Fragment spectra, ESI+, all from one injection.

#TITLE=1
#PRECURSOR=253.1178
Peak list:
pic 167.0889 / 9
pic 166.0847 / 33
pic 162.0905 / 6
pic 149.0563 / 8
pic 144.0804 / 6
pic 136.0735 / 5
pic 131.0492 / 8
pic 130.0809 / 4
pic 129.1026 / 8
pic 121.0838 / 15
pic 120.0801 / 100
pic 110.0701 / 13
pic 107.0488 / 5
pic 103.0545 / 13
Tentatively Ser-phe, NC(CO)C(=O)NC(Cc1ccccc1)C(=O)O or a related isomer (C12H16N2O4, [M+H]+). Likely class: Carboxylic acids and derivatives. (p = 0.63). It comes off at 0.8 min.
Ranked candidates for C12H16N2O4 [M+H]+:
Ser-phe, NC(CO)C(=O)NC(Cc1ccccc1)C(=O)O 63%
something else 37%
Peak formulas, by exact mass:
166.0847 C9H12NO2+ (C3H5NO2 lost)
162.0905 C10H12NO+ (C2H5NO3 lost)
149.0563 C4H9N2O4+
144.0804 C10H10N+
131.0492 C9H7O+
107.0488 C7H7O+
103.0545 C8H7+

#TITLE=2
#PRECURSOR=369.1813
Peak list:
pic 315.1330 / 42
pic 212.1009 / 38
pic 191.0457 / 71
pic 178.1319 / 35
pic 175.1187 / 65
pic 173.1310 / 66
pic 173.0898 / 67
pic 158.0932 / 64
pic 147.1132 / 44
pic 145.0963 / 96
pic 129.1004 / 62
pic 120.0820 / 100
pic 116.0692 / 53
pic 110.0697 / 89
Tentative composition C21H25N2O4+. (p = 0.52). It comes off at 0.8 min.
Peak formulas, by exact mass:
315.1330 C17H19N2O4+ (C4H6 lost)
191.0457 C9H7N2O3+
173.1310 C13H17+
147.1132 C6H15N2O2+
145.0963 C6H13N2O2+
116.0692 C5H10NO2+

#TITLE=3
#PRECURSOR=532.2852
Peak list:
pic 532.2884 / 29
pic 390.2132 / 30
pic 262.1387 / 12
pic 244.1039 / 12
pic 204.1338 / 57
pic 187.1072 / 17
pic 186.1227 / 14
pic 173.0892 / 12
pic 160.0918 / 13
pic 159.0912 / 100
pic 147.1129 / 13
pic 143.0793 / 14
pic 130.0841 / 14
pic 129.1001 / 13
Tentatively CC(N)C(=O)NC(C)C(=O)NC(Cc1c[nH]c2ccccc12)C(=O)NCC(=O)NC(CCCCN)C(=O)O or a related isomer (C25H37N7O6, [M+H]+). This scan alone may not settle the call. (p = 0.62). It comes off at 0.8 min.
Ranked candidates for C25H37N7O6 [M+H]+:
CC(N)C(=O)NC(C)C(=O)NC(Cc1c[nH]c2ccccc12)C(=O)NCC(=O)NC(CCCCN)C(=O)O 62%
something else 38%
Peak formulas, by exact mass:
532.2884 C25H38N7O6+ (precursor)
244.1039 C8H14N5O4+
204.1338 C8H18N3O3+
187.1072 C8H15N2O3+
186.1227 C8H16N3O2+
159.0912 C10H11N2+
147.1129 C6H15N2O2+

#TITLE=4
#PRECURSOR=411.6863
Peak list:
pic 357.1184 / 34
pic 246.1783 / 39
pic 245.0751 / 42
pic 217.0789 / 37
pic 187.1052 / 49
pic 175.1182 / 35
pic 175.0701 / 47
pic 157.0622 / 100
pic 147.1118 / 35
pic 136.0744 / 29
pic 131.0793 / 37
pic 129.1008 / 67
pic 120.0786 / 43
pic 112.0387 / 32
No formula scored well. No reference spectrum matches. It comes off at 0.8 min.

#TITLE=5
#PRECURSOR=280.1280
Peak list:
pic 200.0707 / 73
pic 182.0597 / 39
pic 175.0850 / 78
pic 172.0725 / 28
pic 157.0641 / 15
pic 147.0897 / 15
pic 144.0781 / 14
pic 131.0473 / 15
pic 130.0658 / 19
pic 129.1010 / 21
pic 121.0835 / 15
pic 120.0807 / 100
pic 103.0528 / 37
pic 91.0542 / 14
Likely asparaginyl-phenylalanine, NC(=O)CC(N)C(=O)NC(Cc1ccccc1)C(=O)O or a close isomer (C13H17N3O4, [M+H]+). Likely class: Carboxylic acids and derivatives. (p = 0.77). It comes off at 0.9 min.
Ranked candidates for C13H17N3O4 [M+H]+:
asparaginyl-phenylalanine, NC(=O)CC(N)C(=O)NC(Cc1ccccc1)C(=O)O 77%
something else 23%
Peak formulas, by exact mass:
200.0707 C12H10NO2+ (CH8N2O2 lost)
182.0597 C12H8NO+ (CH10N2O3 lost)
175.0850 C10H11N2O+
172.0725 C6H10N3O3+
157.0641 C11H9O+
130.0658 C9H8N+
103.0528 C8H7+
91.0542 C7H7+

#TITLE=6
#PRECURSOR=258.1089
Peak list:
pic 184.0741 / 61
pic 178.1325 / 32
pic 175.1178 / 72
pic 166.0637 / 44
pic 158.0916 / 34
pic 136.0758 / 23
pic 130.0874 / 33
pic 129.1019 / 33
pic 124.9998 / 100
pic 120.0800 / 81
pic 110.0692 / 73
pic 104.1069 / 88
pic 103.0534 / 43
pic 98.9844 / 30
Tentative composition C8H21NO6P+. (p = 0.89). It comes off at 0.9 min.
Peak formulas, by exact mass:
184.0741 C5H15NO4P+ (C3H6O2 lost)
166.0637 C5H13NO3P+ (C3H8O3 lost)
136.0758 C8H10NO+
130.0874 C6H12NO2+
124.9998 C2H6O4P+
104.1069 C5H14NO+
103.0534 C8H7+
98.9844 H4O4P+

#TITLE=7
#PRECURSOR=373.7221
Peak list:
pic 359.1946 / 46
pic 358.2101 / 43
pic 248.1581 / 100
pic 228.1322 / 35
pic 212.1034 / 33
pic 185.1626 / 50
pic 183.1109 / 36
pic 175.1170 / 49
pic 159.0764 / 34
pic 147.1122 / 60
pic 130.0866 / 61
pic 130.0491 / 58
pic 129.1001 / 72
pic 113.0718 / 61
Fragments with one fitting formula: 113.0718 C5H9N2O+. No formula scored well. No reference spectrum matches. It comes off at 0.9 min.

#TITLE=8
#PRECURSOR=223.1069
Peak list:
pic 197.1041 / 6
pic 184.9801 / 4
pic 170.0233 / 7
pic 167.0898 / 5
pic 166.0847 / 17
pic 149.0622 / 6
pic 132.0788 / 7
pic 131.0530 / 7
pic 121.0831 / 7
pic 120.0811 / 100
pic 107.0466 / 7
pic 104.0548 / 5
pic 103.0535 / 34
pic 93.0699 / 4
Tentatively Glycyl-phenylalanine, NCC(=O)NC(Cc1ccccc1)C(=O)O or a related isomer (C11H14N2O3, [M+H]+). Likely class: Carboxylic acids and derivatives. (p = 0.58). It comes off at 1.0 min.
Ranked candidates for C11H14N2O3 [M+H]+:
Glycyl-phenylalanine, NCC(=O)NC(Cc1ccccc1)C(=O)O 38%
2-(methylcarbamoylamino)-3-phenylpropanoic acid, CNC(=O)NC(Cc1ccccc1)C(=O)O 4%
something else 58%
Peak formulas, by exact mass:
166.0847 C9H12NO2+ (C2H3NO lost)
107.0466 C2H7N2O3+
103.0535 C8H7+

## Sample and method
Organism or sample type: Mus musculus
MS platform: maXis
Preparation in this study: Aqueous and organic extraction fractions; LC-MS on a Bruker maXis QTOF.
This injection: extract: aqueous
Dataset: Mouse dataset
